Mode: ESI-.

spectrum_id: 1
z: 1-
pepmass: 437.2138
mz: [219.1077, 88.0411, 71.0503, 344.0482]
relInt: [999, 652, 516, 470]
Ion formula C18H33N2O10-; adduct and structure open. This scan alone may not settle the call. Some main peaks are unassigned, so the spectrum may be mixed. Observed at 1.8 min. Energy setting: 53.

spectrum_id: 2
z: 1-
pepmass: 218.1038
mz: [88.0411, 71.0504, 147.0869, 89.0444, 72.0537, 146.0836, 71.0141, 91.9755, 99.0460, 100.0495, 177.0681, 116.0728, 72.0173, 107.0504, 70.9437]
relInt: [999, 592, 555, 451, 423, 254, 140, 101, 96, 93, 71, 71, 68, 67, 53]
Likely pantothenic acid, CC(C)(CO)C(O)C(=O)NCCC(=O)O (C9H17NO5, [M-H]-). Class: Organooxygen compounds. (p = 0.72). Observed at 1.8 min. Energy setting: 53.
Candidates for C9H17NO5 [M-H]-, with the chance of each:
  pantothenic acid, CC(C)(CO)C(O)C(=O)NCCC(=O)O 0.72
  CC(C)(CO)C(O)C(=O)OCCC(N)=O 0.06
  3-[(2,5-dihydroxy-4-methylpentanoyl)amino]propanoic acid, CC(CO)CC(O)C(=O)NCCC(=O)O 0.03
  something else 0.19
Peak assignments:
  m/z 71.0141 C3H3O2-
  m/z 71.0504 C4H7O- (piece *C(C)(C)CO)
  m/z 88.0411 C3H6NO2-
  m/z 99.0460 C5H7O2-
  m/z 107.0504 C7H7O-
  m/z 116.0728 C5H10NO2-
  m/z 146.0836 C6H12NO3- (piece *NC(=O)C(O)C(C)(C)CO)

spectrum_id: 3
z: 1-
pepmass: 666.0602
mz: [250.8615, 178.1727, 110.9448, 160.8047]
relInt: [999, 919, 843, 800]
Likely inorganic or metal-containing ion. (p = 0.65). Observed at 0.7 min. Energy setting: 53.

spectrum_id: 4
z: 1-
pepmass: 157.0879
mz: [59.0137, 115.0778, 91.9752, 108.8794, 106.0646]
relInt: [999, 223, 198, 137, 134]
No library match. No confident formula. Mass differences fit C2H2O to 115.0778. Observed at 1.3 min. Energy setting: 53.

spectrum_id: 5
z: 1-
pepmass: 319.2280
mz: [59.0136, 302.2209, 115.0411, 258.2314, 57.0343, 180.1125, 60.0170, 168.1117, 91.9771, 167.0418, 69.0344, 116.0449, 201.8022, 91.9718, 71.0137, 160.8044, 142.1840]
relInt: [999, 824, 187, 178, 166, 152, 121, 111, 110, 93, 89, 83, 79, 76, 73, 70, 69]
Tentative composition C20H31O3-. Some main peaks are unassigned, so the spectrum may be mixed. Observed at 0.9 min. Energy setting: 53.

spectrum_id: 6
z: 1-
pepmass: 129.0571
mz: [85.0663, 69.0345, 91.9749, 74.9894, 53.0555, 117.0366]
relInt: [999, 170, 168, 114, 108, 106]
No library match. No confident formula. Observed at 1.5 min. Energy setting: 53.

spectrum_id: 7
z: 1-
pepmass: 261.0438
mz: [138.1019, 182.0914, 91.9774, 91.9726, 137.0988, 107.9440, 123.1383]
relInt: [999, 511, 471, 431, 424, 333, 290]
Tentative composition C10H13O6S-. This scan alone may not settle the call. Some main peaks are unassigned, so the spectrum may be mixed. Observed at 0.7 min. Energy setting: 53.

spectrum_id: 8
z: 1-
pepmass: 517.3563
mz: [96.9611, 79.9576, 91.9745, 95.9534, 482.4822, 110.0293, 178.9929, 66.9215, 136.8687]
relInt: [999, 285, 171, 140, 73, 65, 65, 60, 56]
Tentative composition C28H53O6S-. (p = 0.58). Observed at 0.8 min. Energy setting: 53.
Peak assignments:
  m/z 96.9611 HO4S-

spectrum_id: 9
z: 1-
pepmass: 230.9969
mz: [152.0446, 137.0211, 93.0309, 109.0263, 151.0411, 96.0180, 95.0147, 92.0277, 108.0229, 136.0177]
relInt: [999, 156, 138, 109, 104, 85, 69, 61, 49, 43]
Tentative composition C8H7O6S-. Some main peaks are unassigned, so the spectrum may be mixed. Observed at 1.5 min. Energy setting: 53.

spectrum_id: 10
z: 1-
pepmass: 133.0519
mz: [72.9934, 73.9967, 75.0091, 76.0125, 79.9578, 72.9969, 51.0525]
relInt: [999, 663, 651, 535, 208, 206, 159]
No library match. No confident formula. Observed at 1.8 min. Energy setting: 53.

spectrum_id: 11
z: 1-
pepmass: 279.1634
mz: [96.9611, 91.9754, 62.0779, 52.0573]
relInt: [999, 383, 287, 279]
Likely inorganic or metal-containing ion. This scan alone may not settle the call. (p = 0.78). Observed at 0.9 min. Energy setting: 53.

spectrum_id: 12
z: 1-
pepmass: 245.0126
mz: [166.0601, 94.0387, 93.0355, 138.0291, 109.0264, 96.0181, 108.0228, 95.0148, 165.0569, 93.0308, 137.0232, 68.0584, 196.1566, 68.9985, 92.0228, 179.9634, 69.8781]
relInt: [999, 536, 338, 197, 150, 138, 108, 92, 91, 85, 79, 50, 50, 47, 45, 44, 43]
Ion formula C9H9O6S-; adduct and structure open. This scan alone may not settle the call. Some main peaks are unassigned, so the spectrum may be mixed. Observed at 0.9 min. Energy setting: 53.

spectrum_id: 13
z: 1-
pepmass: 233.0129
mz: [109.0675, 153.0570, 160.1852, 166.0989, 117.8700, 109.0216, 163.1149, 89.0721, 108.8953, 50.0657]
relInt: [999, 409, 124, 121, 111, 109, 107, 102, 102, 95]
Tentative composition C8H9O6S-. This scan alone may not settle the call. Some main peaks are unassigned, so the spectrum may be mixed. Observed at 0.8 min. Energy setting: 53.

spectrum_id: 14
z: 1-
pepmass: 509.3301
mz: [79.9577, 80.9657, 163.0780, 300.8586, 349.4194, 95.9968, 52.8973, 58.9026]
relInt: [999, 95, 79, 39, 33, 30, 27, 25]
Ion C29H49O5S-, likely [M-H]- of C29H50O5S; structure open. Class: Prenol lipids. (p = 0.86). Observed at 0.8 min. Energy setting: 53.
Candidates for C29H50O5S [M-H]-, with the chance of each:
  Cc1c(C)c2c(c(C)c1OS(=O)(=O)O)CCC(C)(CCCC(C)CCCC(C)CCCC(C)C)O2 (in silico) 0.21
  something else 0.79
Peak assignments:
  m/z 80.9657 HO3S-

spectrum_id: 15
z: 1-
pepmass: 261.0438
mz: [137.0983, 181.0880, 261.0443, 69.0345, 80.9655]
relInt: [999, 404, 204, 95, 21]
Tentative composition C10H13O6S-. (p = 0.71). Observed at 0.7 min. Energy setting: 53.
Peak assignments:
  m/z 69.0345 C4H5O-
  m/z 137.0983 C9H13O-
  m/z 181.0880 C10H13O3-
  m/z 261.0443 precursor

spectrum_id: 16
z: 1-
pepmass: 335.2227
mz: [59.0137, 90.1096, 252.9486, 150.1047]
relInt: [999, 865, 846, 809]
Tentative composition C20H31O4-. (p = 0.52). Observed at 1.2 min. Energy setting: 53.
Peak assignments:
  m/z 59.0137 C2H3O2-
  m/z 150.1047 C10H14O-•

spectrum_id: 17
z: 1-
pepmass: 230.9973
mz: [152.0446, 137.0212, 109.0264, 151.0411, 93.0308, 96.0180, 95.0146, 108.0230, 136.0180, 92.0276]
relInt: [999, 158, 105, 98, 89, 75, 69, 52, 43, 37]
Tentative composition C8H7O6S-. This scan alone may not settle the call. Some main peaks are unassigned, so the spectrum may be mixed. Observed at 0.9 min. Energy setting: 53.

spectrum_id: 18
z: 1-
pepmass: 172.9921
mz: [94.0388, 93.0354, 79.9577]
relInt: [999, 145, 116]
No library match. No confident formula. Mass differences fit SO3 to 93.0354. Observed at 1.6 min. Energy setting: 53.

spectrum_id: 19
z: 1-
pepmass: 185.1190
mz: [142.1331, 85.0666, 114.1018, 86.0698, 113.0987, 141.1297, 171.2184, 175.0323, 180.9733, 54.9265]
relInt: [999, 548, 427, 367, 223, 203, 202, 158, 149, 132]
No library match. No confident formula. Mass differences fit CO2 to 141.1297. Observed at 1.2 min. Energy setting: 53.

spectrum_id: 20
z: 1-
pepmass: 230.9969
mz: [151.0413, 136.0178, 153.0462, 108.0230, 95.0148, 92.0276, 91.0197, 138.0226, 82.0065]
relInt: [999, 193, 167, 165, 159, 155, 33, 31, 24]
Tentative composition C8H7O6S-. (p = 0.89). Observed at 1.5 min. Energy setting: 53.
Candidates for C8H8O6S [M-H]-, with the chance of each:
  methyl-4-hydroxybenzoate O-sulfate, COC(=O)c1ccc(OS(=O)(=O)O)cc1 0.22
  Vanillin-4-sulfate, COc1cc(C=O)ccc1OS(=O)(=O)O 0.04
  something else 0.74
Peak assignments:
  m/z 92.0276 C6H4O-•
  m/z 95.0148 C5H3O2-
  m/z 136.0178 C7H4O3-•
  m/z 151.0413 C8H7O3-

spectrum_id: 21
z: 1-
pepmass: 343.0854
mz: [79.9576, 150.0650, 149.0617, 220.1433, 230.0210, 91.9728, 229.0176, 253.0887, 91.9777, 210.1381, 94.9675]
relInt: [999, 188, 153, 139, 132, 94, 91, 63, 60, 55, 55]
Ion C15H19O7S-, likely [M-H]- of C15H20O7S; structure open. This scan alone may not settle the call. (p = 0.78). Observed at 1.7 min. Energy setting: 53.
Candidates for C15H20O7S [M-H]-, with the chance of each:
  gamma-CEHC sulfate, Cc1c(OS(=O)(=O)O)cc2c(c1C)OC(C)(CCC(=O)O)CC2 0.36
  something else 0.64
Peak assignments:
  m/z 149.0617 C9H9O2-
  m/z 229.0176 C9H9O5S-

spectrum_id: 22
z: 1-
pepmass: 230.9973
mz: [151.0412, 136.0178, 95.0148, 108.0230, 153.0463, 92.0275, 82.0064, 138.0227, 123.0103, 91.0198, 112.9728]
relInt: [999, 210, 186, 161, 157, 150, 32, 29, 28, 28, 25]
Tentative composition C8H7O6S-. (p = 0.89). Observed at 0.9 min. Energy setting: 53.
Candidates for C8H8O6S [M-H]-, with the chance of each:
  methyl-4-hydroxybenzoate O-sulfate, COC(=O)c1ccc(OS(=O)(=O)O)cc1 0.19
  Vanillin-4-sulfate, COc1cc(C=O)ccc1OS(=O)(=O)O 0.04
  something else 0.77
Peak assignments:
  m/z 92.0275 C6H4O-•
  m/z 95.0148 C5H3O2-
  m/z 108.0230 C6H4O2-•
  m/z 136.0178 C7H4O3-•
  m/z 151.0412 C8H7O3-

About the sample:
Source: Rattus norvegicus
Instrument: Thermo Q Exactive Orbitrap
Run details: material: serum; health: chronic social isolation (depression model); time: 3 weeks treatment; treatment: vehicle (saline); chromatography: HILIC; SeQuant ZIC-HILIC (150 x 2.1mm,5um); group: Chronic social isolation
Data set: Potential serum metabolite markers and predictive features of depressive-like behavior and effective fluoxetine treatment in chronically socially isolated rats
